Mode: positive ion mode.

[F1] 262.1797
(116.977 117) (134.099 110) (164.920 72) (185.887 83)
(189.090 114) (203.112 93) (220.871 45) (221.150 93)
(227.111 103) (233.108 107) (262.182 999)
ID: Ion formula probably C16H24NO2+. A better scan would help confirm this. tR 11.3 min.

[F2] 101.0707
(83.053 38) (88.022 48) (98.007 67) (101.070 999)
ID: Ion formula probably C4H9N2O+. A better scan would help confirm this. tR 11.4 min.

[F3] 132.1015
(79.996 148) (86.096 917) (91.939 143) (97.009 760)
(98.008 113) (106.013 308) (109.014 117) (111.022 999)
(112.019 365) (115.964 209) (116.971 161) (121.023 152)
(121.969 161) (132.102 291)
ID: Composition C6H14NO2+; not identified further. Much of the strong signal is not assigned to this ion. tR 11.4 min.

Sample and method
Instrument: maXis
Sample metadata: run type: blank
Data set: CalTech murine model autism study
Tags: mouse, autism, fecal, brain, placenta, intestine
